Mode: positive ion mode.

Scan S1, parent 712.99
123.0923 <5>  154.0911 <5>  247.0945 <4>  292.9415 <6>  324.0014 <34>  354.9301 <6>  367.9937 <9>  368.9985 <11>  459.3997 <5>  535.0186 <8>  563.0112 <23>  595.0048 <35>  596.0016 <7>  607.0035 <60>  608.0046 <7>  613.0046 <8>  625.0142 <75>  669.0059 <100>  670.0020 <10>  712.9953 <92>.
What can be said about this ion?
Small ions: 123.0923 C7H11N2+. No confident formula. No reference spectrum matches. RT 740 s.

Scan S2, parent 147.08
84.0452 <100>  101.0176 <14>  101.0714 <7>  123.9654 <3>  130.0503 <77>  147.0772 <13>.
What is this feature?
No confident formula. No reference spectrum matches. RT 740 s.

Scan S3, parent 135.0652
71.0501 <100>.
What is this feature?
Small ions: 71.0501 C4H7O+. No confident formula. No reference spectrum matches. RT 761 s.

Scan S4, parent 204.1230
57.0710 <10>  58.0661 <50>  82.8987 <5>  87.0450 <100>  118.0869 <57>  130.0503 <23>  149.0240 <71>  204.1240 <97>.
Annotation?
Small ions: 118.0869 C5H12NO2+, 87.0450 C4H7O2+, 58.0661 C3H8N+. No confident formula. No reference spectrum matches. RT 762 s.

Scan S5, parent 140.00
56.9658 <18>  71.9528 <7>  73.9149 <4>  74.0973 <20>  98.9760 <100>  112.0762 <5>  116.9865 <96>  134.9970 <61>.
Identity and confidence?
Reads as inorganic or metal-containing ion. RT 775 s.

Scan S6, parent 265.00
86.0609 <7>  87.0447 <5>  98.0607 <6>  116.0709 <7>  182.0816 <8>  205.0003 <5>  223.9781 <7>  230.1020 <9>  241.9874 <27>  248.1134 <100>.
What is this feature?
Small ions: 87.0447 C4H7O2+. No confident formula. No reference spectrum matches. RT 776 s.

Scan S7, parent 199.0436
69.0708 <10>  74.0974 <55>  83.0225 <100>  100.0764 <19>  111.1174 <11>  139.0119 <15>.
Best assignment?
Small ions: 69.0708 C5H9+. No confident formula. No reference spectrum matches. RT 796 s.

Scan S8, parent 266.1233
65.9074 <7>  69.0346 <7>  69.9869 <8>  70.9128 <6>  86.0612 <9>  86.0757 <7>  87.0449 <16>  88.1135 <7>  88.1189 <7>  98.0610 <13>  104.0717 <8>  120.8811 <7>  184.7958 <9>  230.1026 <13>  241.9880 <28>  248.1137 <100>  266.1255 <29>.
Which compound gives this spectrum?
Small ions: 98.0610 C5H8NO+, 87.0449 C4H7O2+, 86.0612 C4H8NO+. No confident formula. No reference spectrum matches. RT 802 s.

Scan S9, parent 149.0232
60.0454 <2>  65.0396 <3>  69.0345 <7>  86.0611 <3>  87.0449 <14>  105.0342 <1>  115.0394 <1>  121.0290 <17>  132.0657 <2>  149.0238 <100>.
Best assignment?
Small ions: 87.0449 C4H7O2+, 69.0345 C4H5O+, 65.0396 C5H5+. No confident formula. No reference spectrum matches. RT 805 s.

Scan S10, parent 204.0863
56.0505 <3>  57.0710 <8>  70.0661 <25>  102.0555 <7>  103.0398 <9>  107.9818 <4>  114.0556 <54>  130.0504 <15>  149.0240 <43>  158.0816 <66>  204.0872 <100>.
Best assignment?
Small ions: 130.0504 C5H8NO3+, 114.0556 C5H8NO2+, 70.0661 C4H8N+. Commonly read as 70.0661 (proline immonium), though other structures fit. No confident formula. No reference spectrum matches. RT 811 s.

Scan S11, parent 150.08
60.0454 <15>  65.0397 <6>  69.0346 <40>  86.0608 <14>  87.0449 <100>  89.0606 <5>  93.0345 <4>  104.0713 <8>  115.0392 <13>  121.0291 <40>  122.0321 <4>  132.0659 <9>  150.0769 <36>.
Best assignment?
No confident formula. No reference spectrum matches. RT 814 s.

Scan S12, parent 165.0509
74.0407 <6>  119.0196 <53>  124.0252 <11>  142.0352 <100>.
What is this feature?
Reads as magnesium adduct ion (MgC6H9N2O2+). RT 818 s.

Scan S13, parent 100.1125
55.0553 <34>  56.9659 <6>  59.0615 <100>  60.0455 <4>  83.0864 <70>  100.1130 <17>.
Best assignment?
Small ions: 83.0864 C6H11+, 55.0553 C4H7+. No confident formula. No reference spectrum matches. RT 827 s.

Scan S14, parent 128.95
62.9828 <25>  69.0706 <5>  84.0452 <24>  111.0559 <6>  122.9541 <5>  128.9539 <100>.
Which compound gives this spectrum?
No confident formula. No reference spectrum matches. RT 833 s.

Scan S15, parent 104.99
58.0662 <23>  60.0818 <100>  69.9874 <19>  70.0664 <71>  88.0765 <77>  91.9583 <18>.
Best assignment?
No confident formula. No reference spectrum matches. RT 852 s.

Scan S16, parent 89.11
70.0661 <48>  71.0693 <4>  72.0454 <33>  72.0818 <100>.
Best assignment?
Small ions: 72.0818 C4H10N+. No confident formula. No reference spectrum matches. RT 853 s.

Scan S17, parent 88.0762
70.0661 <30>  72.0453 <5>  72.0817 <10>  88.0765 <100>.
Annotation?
Small ions: 72.0817 C4H10N+, 72.0453 C3H6NO+, 70.0661 C4H8N+. Commonly read as 70.0661 (proline immonium), though other structures fit. No confident formula. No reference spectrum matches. RT 862 s.

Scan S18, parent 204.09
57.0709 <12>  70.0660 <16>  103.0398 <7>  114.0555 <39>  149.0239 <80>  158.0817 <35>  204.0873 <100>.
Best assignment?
Small ions: 70.0660 C4H8N+, 57.0709 C4H9+. Commonly read as 70.0660 (proline immonium), though other structures fit. No confident formula. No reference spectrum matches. RT 864 s.

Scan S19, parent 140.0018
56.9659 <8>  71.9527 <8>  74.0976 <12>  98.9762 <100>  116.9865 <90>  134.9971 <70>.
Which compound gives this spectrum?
Reads as inorganic or metal-containing ion. RT 865 s.

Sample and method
Sample origin: Bradyrhizobium
Instrument: Q Exactive
Preparation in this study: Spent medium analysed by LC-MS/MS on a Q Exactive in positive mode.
Sample metadata: material: spent medium; treatment: bacterial isolate incubation in plant exudates; method: Q Exactive, positive mode, LC-MS/MS; strain: URHA0013
Title: Avena isolates exudates uptake
Tags: Avena, isolates, exudates, uptake
Repository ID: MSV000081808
